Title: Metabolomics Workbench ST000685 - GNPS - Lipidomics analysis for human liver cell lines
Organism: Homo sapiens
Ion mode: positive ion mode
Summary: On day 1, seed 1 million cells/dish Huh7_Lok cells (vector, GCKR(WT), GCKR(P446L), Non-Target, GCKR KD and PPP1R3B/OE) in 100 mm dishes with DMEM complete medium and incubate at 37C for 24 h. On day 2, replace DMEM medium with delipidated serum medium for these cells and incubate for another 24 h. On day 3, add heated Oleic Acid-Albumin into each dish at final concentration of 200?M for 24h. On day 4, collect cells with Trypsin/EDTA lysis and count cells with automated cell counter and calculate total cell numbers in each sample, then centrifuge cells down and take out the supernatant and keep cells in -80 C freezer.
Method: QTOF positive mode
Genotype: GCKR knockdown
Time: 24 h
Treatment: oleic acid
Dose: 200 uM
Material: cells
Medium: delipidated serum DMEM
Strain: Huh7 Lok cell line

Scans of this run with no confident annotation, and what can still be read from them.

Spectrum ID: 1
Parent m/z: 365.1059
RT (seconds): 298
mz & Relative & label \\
159.1125 & 1 &  \\
185.0408 & 7 & C6H10NaO5+ \\
203.0517 & 17 & C6H12NaO6+ \\
282.9731 & 1 &  \\
304.9041 & 1 &  \\
304.9745 & 1 &  \\
320.3054 & 1 &  \\
365.1051 & 100 & C12H22NaO11+ (precursor) \\
ID: C12H22NaO11+; most likely C12H22O11 as [M+Na]+. No structure assigned.

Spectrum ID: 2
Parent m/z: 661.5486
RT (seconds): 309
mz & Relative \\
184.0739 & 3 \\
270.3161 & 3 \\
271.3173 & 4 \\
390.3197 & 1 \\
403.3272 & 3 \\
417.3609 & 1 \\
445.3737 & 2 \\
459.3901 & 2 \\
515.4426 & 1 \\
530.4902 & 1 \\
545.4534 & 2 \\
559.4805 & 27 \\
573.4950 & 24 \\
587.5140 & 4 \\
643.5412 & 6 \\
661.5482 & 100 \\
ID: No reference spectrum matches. Ranked ion formulas (unconfirmed): C40H73N2O5+ (89% of fragment height). Top candidate: [M+H]+ of C40H72N2O5. Assuming C40H73N2O5+: main product ions: 643.5412 C40H71N2O4+, 587.5140 C37H67N2O3+, 573.4950 C36H65N2O3+, 559.4805 C35H63N2O3+, 545.4534 C35H61O4+, 530.4902 C35H64NO2+, 390.3197 C21H44NO5+, 270.3161 C18H40N+.

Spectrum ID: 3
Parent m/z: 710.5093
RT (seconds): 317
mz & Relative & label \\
184.0731 & 27 & C5H15NO4P+ \\
285.2391 & 1 &  \\
367.3588 & 1 & C24H47O2+ \\
569.4501 & 13 &  \\
651.4308 & 3 &  \\
651.4993 & 2 &  \\
675.5135 & 1 &  \\
710.5135 & 100 & C40H73NO7P+ (precursor) \\
ID: Probably PC O-32:5, C40H72NO7P, as [M+H]+.
